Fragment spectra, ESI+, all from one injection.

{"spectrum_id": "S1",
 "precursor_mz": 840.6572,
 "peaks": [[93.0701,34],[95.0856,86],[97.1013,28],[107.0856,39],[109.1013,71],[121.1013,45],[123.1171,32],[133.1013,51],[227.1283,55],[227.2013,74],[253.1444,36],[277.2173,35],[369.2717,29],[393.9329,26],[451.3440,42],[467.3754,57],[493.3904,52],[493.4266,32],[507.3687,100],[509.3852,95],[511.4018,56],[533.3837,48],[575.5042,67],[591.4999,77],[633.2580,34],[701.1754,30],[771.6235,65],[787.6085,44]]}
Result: Low-mass fragments fit 121.1013 C9H13+, 109.1013 C8H13+, 95.0856 C7H11+. The spectrum may be mixed. RT 6.9 min. CE 35.

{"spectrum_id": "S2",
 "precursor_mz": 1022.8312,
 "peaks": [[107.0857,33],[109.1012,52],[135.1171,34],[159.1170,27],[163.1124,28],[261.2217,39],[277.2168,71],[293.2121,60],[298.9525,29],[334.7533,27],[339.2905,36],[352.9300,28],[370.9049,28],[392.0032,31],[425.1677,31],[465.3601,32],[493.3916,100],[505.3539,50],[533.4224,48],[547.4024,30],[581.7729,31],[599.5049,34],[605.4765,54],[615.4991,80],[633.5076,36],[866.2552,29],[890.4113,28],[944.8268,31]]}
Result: Low-mass fragments fit 135.1171 C10H15+, 109.1012 C8H13+, 107.0857 C8H11+. RT 6.6 min. CE 35.

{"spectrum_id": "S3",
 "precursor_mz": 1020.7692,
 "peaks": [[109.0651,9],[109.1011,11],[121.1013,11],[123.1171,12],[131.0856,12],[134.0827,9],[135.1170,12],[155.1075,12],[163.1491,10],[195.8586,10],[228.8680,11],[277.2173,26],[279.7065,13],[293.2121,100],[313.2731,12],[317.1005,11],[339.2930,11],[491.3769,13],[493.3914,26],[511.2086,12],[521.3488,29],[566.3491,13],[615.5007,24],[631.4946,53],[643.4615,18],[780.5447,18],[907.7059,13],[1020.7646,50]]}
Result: Low-mass fragments fit 135.1170 C10H15+, 131.0856 C10H11+, 123.1171 C9H15+. RT 6.7 min. CE 35.

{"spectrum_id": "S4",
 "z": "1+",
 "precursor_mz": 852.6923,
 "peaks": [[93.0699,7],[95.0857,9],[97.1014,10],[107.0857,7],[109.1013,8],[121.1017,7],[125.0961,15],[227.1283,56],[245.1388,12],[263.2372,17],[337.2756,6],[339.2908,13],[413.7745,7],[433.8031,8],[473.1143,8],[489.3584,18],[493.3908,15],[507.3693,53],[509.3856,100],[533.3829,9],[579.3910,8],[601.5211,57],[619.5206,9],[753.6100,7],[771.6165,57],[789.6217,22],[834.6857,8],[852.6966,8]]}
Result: Ion formula probably C50H94NO9+. Confidence 0.65. RT 6.6 min. CE 35.

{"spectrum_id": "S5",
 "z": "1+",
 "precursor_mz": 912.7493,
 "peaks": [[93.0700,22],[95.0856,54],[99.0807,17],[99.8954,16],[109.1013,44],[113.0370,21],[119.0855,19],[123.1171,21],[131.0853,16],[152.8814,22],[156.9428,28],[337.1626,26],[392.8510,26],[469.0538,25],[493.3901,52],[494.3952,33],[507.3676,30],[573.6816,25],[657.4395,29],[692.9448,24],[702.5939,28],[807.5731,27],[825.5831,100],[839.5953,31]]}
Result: Low-mass fragments fit 109.1013 C8H13+, 95.0856 C7H11+, 93.0700 C7H9+. RT 6.9 min. CE 35.

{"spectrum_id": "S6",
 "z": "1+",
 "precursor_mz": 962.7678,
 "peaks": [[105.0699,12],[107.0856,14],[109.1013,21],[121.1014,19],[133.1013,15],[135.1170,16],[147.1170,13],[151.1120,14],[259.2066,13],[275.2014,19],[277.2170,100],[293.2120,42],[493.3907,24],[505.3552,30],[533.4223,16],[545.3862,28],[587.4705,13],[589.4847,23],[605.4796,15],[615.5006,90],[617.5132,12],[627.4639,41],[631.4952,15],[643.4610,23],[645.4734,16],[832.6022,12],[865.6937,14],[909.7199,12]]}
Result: Ion formula probably C57H104NO10+. Confidence 0.53. RT 6.6 min. CE 35.

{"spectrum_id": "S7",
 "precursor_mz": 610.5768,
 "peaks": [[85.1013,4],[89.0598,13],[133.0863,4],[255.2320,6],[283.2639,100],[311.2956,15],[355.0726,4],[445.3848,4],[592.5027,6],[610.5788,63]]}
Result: Ion formula probably C38H76NO4+. Confidence 0.82. The spectrum may be mixed. RT 6.8 min. CE 35.
Chance of each structure for C38H76NO4 [M]+: bis(2-hexadecanoyloxyethyl)-dimethylazanium, CCCCCCCCCCCCCCCC(=O)OCC[N+](C)(C)CCOC(=O)CCCCCCCCCCCCCCC: 36%; none of these: 64%

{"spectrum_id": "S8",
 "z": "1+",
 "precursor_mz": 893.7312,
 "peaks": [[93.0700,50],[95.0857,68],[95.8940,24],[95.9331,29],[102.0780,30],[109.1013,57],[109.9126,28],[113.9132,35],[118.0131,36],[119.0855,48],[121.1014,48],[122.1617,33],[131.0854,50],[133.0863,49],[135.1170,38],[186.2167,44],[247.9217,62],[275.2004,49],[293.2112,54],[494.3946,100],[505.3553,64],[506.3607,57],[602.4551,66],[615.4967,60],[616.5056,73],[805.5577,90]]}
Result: Low-mass fragments fit 131.0854 C10H11+, 109.1013 C8H13+, 95.0857 C7H11+. RT 6.7 min. CE 35.

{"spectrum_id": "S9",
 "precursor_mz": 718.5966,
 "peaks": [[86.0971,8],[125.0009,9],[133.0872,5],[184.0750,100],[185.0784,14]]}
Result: Lipid SM 35:1;O2 (C40H81N2O6P, [M+H]+); chains and positions are not fixed. What was isolated is the M+1 isotope of that ion. Confidence 0.93. RT 6.8 min. CE 35.

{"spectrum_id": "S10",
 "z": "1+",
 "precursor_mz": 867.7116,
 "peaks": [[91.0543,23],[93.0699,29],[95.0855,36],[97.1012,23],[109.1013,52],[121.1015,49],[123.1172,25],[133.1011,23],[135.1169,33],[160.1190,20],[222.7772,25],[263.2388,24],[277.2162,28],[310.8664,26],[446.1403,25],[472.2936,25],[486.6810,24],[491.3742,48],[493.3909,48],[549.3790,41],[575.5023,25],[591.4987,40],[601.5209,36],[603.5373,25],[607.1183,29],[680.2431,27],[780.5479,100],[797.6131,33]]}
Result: Low-mass fragments fit 121.1015 C9H13+, 109.1013 C8H13+, 95.0855 C7H11+. RT 6.7 min. CE 35.

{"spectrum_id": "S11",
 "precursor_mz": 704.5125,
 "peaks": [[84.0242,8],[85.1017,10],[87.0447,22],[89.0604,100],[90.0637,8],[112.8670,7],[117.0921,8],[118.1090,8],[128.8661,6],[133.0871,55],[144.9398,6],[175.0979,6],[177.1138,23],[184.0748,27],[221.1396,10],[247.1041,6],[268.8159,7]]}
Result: Low-mass fragments fit 89.0604 C4H9O2+, 87.0447 C4H7O2+, 85.1017 C6H13+. Commonly read as 89.0604 (polyethylene glycol unit), though other structures fit. The spectrum may be mixed. RT 6.9 min. CE 35.

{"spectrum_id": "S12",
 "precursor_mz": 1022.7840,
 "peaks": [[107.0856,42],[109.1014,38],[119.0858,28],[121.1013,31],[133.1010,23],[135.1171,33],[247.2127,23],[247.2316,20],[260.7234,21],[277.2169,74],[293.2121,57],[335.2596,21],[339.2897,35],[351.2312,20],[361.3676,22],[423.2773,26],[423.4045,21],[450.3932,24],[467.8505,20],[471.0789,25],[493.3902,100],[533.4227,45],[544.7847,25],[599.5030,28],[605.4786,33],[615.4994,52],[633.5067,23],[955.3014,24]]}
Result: Low-mass fragments fit 135.1171 C10H15+, 109.1014 C8H13+, 107.0856 C8H11+. RT 6.6 min. CE 35.

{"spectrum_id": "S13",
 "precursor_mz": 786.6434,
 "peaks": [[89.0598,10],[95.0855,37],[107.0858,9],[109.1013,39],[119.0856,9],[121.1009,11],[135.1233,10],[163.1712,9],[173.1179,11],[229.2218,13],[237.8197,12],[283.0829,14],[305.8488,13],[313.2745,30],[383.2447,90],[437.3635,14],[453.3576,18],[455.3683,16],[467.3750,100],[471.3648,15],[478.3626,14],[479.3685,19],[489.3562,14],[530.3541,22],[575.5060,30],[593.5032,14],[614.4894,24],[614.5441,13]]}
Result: Low-mass fragments fit 173.1179 C9H17O3+, 109.1013 C8H13+, 95.0855 C7H11+. RT 6.5 min. CE 35.

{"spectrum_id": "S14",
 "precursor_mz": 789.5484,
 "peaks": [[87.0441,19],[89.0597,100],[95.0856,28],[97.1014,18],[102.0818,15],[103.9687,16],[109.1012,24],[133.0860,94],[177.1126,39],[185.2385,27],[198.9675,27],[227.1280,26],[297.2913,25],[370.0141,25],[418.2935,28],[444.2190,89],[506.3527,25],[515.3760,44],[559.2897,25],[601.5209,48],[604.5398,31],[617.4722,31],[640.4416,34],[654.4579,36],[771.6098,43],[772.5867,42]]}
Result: Low-mass fragments fit 109.1012 C8H13+, 95.0856 C7H11+, 89.0597 C4H9O2+. Commonly read as 89.0597 (polyethylene glycol unit), though other structures fit. RT 6.8 min. CE 35.

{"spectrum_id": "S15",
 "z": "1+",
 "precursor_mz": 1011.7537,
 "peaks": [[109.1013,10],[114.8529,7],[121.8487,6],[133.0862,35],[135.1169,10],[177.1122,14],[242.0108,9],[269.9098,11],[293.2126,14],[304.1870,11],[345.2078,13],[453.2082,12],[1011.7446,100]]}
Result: Low-mass fragments fit 135.1169 C10H15+, 109.1013 C8H13+. RT 6.9 min. CE 35.

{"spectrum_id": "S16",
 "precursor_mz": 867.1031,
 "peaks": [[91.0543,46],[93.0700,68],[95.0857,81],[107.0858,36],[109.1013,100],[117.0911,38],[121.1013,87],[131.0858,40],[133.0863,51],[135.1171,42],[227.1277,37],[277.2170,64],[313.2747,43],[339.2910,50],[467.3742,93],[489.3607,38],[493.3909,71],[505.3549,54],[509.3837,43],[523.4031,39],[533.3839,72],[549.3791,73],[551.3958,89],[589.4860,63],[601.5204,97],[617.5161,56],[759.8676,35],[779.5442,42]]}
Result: Low-mass fragments fit 121.1013 C9H13+, 109.1013 C8H13+, 95.0857 C7H11+. RT 6.6 min. CE 35.

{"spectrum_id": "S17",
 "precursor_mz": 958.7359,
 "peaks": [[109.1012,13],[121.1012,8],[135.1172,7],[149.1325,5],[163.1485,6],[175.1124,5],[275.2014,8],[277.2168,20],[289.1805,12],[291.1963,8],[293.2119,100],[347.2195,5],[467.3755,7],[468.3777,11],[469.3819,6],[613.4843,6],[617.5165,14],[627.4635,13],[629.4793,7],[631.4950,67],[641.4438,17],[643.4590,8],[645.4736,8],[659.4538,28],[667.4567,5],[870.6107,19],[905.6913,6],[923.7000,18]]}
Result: Precursor loses H2O + NH3 to 923.7000. Low-mass fragments fit 135.1172 C10H15+, 121.1012 C9H13+, 109.1012 C8H13+. RT 6.6 min. CE 35.

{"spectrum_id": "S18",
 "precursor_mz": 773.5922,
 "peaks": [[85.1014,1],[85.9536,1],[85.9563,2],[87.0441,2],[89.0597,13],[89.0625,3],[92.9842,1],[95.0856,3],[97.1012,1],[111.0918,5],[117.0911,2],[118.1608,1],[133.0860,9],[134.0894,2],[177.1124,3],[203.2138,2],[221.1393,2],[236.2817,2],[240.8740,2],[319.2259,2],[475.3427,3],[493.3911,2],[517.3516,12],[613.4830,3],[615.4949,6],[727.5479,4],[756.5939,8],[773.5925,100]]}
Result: Precursor loses C2H6O to 727.5479. Low-mass fragments fit 111.0918 C6H11N2+, 95.0856 C7H11+, 89.0597 C4H9O2+. Commonly read as 89.0597 (polyethylene glycol unit), though other structures fit. The spectrum may be mixed. RT 6.7 min. CE 35.

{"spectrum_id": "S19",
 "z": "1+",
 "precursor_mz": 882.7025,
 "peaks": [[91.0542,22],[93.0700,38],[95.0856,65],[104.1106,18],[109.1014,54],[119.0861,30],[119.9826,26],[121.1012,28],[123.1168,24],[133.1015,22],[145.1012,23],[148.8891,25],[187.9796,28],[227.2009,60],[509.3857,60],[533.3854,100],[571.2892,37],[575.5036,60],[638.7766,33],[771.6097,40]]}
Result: Low-mass fragments fit 109.1014 C8H13+, 95.0856 C7H11+, 93.0700 C7H9+. RT 6.6 min. CE 35.

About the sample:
Sample origin: Homo sapiens
Acquired on: Obitrap ID-X Tribrid
Time: 2-10 days (fresh, pre-placement)
Method: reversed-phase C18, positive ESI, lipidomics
Material: tibial bone
Decomposition stage: Fresh
Clinical group: deceased body donor
Project: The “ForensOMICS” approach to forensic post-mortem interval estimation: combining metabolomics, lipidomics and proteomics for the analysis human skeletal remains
